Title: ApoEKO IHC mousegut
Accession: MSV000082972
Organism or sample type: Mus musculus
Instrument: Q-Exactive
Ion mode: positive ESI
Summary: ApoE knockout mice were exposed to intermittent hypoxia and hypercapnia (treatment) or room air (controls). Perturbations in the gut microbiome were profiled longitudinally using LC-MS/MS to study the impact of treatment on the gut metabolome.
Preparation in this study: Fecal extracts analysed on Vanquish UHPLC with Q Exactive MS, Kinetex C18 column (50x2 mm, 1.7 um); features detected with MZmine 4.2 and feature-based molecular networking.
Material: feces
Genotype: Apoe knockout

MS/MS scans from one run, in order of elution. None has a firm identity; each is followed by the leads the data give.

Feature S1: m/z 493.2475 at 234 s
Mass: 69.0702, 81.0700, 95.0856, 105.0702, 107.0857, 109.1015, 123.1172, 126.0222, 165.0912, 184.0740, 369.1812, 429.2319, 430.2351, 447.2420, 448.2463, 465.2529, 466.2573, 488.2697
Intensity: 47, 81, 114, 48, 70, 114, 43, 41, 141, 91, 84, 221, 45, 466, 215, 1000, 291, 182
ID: Neutral losses: CO to 465.2529, CH2O2 to 447.2420, CH2O2 + H2O to 429.2319. By mass alone: 109.1015 C8H13+, 107.0857 C8H11+, 95.0856 C7H11+, 81.0700 C6H9+. Tentative formulas, best first: C24H37N4O5S+, score 0.10. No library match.

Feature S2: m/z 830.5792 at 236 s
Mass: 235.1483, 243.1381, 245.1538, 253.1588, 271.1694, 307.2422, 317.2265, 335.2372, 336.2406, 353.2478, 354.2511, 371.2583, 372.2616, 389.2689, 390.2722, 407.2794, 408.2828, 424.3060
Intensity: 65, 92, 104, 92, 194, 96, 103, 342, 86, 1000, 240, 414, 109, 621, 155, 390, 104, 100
ann: C18H19+, C16H19O2+, C16H21O2+, C18H21O+, C18H23O2+, C23H31+, C24H29+, C24H31O+, -, C24H33O2+, -, C24H35O3+, -, C24H37O4+, -, C24H39O5+, -, C24H42NO5+
ID: [2M+NH4]+ of C24H38O5; probably 3-Dehydrocholic acid, CC(CCC(=O)O)C1CCC2C3C(O)CC4CC(=O)CCC4(C)C3CC(O)C12C or a near isomer. This ion alone may not settle the call. (p = 0.75)

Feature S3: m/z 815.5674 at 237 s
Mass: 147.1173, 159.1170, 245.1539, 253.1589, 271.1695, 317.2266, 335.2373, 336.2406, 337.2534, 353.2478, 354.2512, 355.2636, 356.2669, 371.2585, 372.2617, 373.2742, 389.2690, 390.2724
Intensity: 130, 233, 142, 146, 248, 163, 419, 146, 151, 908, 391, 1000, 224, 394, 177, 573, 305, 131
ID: By mass alone: 159.1170 C12H15+, 147.1173 C11H15+. No formula scored well. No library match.

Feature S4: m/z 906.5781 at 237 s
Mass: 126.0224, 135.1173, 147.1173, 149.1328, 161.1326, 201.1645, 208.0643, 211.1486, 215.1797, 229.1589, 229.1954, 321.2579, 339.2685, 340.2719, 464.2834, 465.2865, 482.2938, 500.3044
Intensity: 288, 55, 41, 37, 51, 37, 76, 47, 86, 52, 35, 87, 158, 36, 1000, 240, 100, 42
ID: By mass alone: 161.1326 C12H17+, 135.1173 C10H15+. No formula scored well. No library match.

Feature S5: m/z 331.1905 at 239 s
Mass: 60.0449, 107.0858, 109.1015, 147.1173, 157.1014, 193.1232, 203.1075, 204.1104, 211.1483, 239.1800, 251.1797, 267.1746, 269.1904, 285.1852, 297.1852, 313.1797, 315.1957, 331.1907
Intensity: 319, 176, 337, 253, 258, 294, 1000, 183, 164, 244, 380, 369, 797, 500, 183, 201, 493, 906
ann: -, C8H11+, C8H13+, C11H15+, C12H13+, C12H17O2+, C13H15O2+, -, C16H19+, C18H23+ loss of C2H4O4, C19H23+ loss of CH4O4, C19H23O+ loss of CH2O2 + H2O, C19H25O+ loss of CH2O3, C19H25O2+ loss of CH2O2, -, C20H25O3+ loss of H2O, -, precursor
ID: Ion C20H27O4+, likely [M+H]+ of C20H26O4; structure open. Class: Prenol lipids. (p = 0.86).
Ranked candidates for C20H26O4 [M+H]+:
- CC(C(=O)O)c1ccc2c(c1)CCC1C(C)(C(=O)O)CCCC21C, p=0.11
- 15-Hydroxy-7-oxodehydroabietic acid, CC(C)(O)c1ccc2c(c1)C(=O)CC1C(C)(C(=O)O)CCCC21C, p=0.06
- none of these, p=0.83

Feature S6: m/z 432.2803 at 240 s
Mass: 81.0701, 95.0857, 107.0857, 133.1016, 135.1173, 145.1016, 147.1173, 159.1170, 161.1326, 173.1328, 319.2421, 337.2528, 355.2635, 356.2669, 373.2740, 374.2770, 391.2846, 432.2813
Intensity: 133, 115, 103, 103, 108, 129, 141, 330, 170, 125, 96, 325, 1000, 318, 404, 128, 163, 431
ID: Ion formula probably C24H40NaO5+. What was isolated is the M+1 isotope of that ion. (p = 0.65)

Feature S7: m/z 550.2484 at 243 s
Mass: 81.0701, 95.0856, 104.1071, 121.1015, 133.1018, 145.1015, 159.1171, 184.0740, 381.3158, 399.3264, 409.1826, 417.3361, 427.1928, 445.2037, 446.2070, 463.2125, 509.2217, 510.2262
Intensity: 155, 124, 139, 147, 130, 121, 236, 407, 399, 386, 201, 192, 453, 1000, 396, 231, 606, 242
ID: By mass alone: 159.1171 C12H15+, 145.1015 C11H13+, 133.1018 C10H13+, 121.1015 C9H13+, 104.1071 C5H14NO+, 95.0856 C7H11+, 81.0701 C6H9+. No formula scored well. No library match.

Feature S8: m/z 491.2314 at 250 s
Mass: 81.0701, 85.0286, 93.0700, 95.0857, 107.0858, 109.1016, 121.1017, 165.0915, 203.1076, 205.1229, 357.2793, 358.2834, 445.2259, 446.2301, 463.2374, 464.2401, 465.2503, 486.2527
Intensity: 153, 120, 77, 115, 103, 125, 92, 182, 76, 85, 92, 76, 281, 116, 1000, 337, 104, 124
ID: Neutral losses: CO to 463.2374, CH2O2 to 445.2259. By mass alone: 165.0915 C10H13O2+, 121.1017 C9H13+, 109.1016 C8H13+, 107.0858 C8H11+, 95.0857 C7H11+, 93.0700 C7H9+, 85.0286 C4H5O2+, 81.0701 C6H9+. No formula scored well. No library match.

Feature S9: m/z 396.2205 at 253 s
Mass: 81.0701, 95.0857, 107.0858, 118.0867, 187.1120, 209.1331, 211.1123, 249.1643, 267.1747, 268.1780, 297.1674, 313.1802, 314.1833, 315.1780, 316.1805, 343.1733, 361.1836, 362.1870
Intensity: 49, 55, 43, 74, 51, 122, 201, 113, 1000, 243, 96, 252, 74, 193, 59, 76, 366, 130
ann: C6H9+, C7H11+, C8H11+, -, C13H15O+, C16H17+, C15H15O+, C19H21+, C19H23O+, -, C20H25S+ loss of CH9NO4, C20H25O3+ loss of CH9NOS, -, C20H27OS+ loss of CH7NO3, -, C21H27O2S+ loss of 2 H2O + NH3, C21H29O3S+ loss of H2O + NH3, -
ID: Ion C21H34NO4S+, likely [M+NH4]+ of C21H30O4S; structure open. (p = 0.89)

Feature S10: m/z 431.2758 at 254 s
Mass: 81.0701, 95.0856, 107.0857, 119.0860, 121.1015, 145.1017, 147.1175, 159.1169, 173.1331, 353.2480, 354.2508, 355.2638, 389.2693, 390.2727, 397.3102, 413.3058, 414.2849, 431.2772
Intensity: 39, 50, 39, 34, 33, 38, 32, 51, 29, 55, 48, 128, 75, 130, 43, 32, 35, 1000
ann: C6H9+, C7H11+, C8H11+, C9H11+, C9H13+, C11H13+, C11H15+, C12H15+, C13H17+, C24H33O2+ loss of H7NaO3, -, C24H35O2+ loss of H5NaO3, C24H37O4+ loss of H3NaO, -, -, -, -, precursor
ID: Ion formula probably C24H40NaO5+. (p = 0.60)

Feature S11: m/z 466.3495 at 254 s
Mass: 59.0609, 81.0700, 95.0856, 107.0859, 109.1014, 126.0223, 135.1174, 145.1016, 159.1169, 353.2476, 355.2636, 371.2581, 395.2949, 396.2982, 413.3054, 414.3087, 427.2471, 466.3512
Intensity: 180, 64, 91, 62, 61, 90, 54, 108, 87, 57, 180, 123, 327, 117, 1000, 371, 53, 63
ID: By mass alone: 159.1169 C12H15+, 145.1016 C11H13+, 135.1174 C10H15+, 109.1014 C8H13+, 107.0859 C8H11+, 95.0856 C7H11+, 81.0700 C6H9+, 59.0609 C2H7N2+. No formula scored well. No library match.

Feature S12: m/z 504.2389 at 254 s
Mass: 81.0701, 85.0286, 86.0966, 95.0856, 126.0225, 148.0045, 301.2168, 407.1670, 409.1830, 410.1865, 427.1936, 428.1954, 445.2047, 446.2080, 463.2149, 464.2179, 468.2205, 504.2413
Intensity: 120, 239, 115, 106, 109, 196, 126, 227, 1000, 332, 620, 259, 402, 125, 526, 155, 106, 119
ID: By mass alone: 95.0856 C7H11+, 86.0966 C5H12N+, 85.0286 C4H5O2+, 81.0701 C6H9+. No formula scored well. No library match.

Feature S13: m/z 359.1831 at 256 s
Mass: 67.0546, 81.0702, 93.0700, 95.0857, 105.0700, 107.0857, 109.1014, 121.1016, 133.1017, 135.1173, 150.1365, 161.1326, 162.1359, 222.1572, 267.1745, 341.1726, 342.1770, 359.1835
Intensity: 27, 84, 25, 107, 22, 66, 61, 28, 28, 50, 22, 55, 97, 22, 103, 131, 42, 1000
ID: Neutral losses: H2O to 341.1726. By mass alone: 161.1326 C12H17+, 135.1173 C10H15+, 133.1017 C10H13+, 121.1016 C9H13+, 109.1014 C8H13+, 107.0857 C8H11+, 105.0700 C8H9+, 95.0857 C7H11+, 93.0700 C7H9+, 81.0702 C6H9+, 67.0546 C5H7+. No formula scored well. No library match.

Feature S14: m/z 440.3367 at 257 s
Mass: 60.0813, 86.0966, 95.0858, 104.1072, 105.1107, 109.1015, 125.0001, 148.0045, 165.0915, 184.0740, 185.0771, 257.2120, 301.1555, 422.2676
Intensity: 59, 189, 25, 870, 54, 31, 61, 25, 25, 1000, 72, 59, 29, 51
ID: By mass alone: 104.1072 C5H14NO+, 86.0966 C5H12N+, 60.0813 C3H10N+. Often a marker: 104.1072 (choline); isomers are possible. No formula scored well. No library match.

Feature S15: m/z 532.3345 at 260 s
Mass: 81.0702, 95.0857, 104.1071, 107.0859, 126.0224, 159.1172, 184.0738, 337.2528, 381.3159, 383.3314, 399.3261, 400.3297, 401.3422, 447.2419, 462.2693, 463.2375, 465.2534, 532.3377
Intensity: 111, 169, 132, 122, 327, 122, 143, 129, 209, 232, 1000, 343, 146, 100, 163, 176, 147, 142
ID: By mass alone: 159.1172 C12H15+, 107.0859 C8H11+, 104.1071 C5H14NO+, 95.0857 C7H11+, 81.0702 C6H9+. No formula scored well. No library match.

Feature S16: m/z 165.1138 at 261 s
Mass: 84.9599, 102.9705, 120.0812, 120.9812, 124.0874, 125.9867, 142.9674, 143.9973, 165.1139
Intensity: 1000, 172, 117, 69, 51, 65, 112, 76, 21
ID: Ion formula probably C8H13N4+. Some main peaks are unassigned, so the spectrum may be mixed.

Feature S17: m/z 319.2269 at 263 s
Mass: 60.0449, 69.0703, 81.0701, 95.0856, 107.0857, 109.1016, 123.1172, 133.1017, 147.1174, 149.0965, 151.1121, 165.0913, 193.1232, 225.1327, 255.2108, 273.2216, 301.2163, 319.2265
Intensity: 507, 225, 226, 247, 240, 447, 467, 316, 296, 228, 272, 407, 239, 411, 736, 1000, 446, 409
ann: -, C5H9+, C6H9+, C7H11+, C8H11+, C8H13+, C9H15+, C10H13+, C11H15+, C10H13O+, C10H15O+, C10H13O2+, C12H17O2+, -, C19H27+ loss of CH2O2 + H2O, C19H29O+ loss of CH2O2, C20H29O2+ loss of H2O, precursor
ID: Ion C20H31O3+, likely [M+H]+ of C20H30O3; structure open. (p = 0.77).
Ranked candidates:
- Isosteviol, CC12CCC3C(CCC4C(C)(C(=O)O)CCCC34C)(CC1=O)C2 as [M+H]+, p=0.12
- Steviol, C=C1CC23CCC4C(C)(C(=O)O)CCCC4(C)C2CCC1(O)C3 as [M+H]+, p=0.09
- C=C1CCC2C(C)(C(=O)O)CCCC2(C)C1CCC(=CCO)CO as [M+H-H2O]+, p=0.07
- CC(C)C1=CC2(O)CCC3C(C)(C)CCCC34C(=O)OC24CC1 as [M+H]+, p=0.05
- none of these, p=0.67

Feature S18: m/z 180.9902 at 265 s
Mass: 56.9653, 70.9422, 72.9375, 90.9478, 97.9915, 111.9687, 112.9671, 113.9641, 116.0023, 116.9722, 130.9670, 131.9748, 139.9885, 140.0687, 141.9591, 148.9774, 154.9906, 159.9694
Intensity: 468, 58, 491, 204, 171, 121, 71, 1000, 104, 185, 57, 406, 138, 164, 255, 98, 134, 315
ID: Reads as inorganic or metal-containing ion. (p = 0.80)

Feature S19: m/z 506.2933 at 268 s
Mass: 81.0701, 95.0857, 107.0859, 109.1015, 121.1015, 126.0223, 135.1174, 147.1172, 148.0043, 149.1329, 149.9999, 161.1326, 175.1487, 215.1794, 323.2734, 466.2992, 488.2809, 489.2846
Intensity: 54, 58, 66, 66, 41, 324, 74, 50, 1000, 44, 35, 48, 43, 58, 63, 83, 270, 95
ann: C6H9+, C7H11+, C8H11+, C8H13+, C9H13+, C2H8NO3S+, C10H15+, C11H15+, C2H7NNaO3S+, C11H17+, -, C12H17+, C13H19+, C16H23+, C24H35+, C26H44NO4S+ loss of HNaO, C26H43NNaO4S+ loss of H2O, -
ID: [M+Na]+ of C26H45NO5S; probably Taurolithocholic acid, CC(CCC(=O)NCCS(=O)(=O)O)C1CCC2C3CCC4CC(O)CCC4(C)C3CCC12C or a near isomer. Class: Steroids and steroid derivatives. (p = 0.84)

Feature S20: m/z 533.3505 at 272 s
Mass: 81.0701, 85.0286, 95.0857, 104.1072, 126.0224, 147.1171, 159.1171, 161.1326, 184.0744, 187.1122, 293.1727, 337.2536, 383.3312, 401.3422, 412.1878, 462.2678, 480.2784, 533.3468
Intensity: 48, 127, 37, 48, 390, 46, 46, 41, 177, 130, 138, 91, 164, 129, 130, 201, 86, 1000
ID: By mass alone: 161.1326 C12H17+, 159.1171 C12H15+, 147.1171 C11H15+, 104.1072 C5H14NO+, 95.0857 C7H11+, 85.0286 C4H5O2+, 81.0701 C6H9+. No formula scored well. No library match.

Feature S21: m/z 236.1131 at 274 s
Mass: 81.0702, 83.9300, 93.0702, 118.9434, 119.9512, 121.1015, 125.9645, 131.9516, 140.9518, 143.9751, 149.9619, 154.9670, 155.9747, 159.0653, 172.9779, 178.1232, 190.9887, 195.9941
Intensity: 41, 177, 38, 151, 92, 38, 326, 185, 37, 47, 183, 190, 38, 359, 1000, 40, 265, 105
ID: The ion is C9H18NO6+. Some main peaks are unassigned, so the spectrum may be mixed.

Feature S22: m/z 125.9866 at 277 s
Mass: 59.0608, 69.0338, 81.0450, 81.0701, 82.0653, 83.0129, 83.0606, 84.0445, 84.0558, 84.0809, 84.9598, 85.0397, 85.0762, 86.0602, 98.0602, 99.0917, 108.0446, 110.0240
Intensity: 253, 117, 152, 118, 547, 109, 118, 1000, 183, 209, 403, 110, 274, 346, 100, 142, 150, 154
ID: No formula scored well. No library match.

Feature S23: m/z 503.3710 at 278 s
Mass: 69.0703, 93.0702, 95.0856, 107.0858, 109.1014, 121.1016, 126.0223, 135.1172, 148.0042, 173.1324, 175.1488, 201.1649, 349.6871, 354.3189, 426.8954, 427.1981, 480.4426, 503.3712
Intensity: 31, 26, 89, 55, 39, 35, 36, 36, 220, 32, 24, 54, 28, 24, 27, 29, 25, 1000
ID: By mass alone: 173.1324 C13H17+, 135.1172 C10H15+, 121.1016 C9H13+, 109.1014 C8H13+, 107.0858 C8H11+, 95.0856 C7H11+, 93.0702 C7H9+, 69.0703 C5H9+. No formula scored well. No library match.

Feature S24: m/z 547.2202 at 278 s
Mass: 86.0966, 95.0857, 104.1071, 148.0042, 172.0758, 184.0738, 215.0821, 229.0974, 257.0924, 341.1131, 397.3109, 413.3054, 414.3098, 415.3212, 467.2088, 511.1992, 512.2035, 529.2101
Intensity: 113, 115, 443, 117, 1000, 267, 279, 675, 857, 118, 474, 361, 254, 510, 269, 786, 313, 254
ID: Neutral losses: H2O to 529.2101, 2 H2O to 511.1992. By mass alone: 104.1071 C5H14NO+, 95.0857 C7H11+, 86.0966 C5H12N+. Often a marker: 104.1071 (choline); isomers are possible. No formula scored well. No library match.

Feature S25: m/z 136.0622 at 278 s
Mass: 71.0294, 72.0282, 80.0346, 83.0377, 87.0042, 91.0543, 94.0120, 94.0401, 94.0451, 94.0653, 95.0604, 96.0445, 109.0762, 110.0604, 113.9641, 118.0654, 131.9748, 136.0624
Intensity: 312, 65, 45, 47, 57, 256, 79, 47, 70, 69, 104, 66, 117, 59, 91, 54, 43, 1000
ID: Ion formula probably C5H6N5+.
